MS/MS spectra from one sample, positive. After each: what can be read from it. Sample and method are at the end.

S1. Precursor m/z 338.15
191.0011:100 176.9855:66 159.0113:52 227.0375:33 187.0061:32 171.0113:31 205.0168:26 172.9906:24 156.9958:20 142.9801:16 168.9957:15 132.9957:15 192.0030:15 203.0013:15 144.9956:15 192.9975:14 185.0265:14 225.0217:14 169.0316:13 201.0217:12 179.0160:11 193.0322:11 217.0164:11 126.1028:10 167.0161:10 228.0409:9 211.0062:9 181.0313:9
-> No confident formula. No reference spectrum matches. Eluted at 416 s.

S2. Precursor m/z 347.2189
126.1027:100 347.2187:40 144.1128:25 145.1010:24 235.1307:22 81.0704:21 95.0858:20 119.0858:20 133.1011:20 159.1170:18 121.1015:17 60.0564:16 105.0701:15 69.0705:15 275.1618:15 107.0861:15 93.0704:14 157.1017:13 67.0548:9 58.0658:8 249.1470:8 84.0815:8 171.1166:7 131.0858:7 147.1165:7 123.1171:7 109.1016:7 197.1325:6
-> Fragments with one fitting formula: 147.1165 C11H15+, 145.1010 C11H13+, 144.1128 C6H14N3O+, 133.1011 C10H13+, 131.0858 C10H11+, 123.1171 C9H15+, 121.1015 C9H13+, 119.0858 C9H11+, 109.1016 C8H13+, 107.0861 C8H11+, 105.0701 C8H9+, 95.0858 C7H11+, 93.0704 C7H9+, 84.0815 C5H10N+, 81.0704 C6H9+, 69.0705 C5H9+, 67.0548 C5H7+, 58.0658 C3H8N+. No confident formula. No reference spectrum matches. Eluted at 417 s.

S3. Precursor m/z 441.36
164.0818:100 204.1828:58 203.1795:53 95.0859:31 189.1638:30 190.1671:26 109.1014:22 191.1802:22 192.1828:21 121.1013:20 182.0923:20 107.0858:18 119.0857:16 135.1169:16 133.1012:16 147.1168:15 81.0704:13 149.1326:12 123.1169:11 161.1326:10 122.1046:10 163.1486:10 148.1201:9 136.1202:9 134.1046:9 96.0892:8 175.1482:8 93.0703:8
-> Fragments with one fitting formula: 163.1486 C12H19+, 161.1326 C12H17+, 149.1326 C11H17+, 147.1168 C11H15+, 135.1169 C10H15+, 133.1012 C10H13+, 123.1169 C9H15+, 121.1013 C9H13+, 119.0857 C9H11+, 109.1014 C8H13+, 107.0858 C8H11+, 95.0859 C7H11+, 93.0703 C7H9+, 81.0704 C6H9+. No confident formula. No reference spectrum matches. Eluted at 418 s.

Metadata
Organism: Euphorbiaceae
Instrument: Q-Exactive Plus
Preparation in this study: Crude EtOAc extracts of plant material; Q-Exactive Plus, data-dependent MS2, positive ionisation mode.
Material: plant crude extract
Extract: ethyl acetate
Setting: New Caledonia
Method: Q-Exactive Plus, ddMS2, positive mode
Study: New Caledonian Euphorbiaceae part1
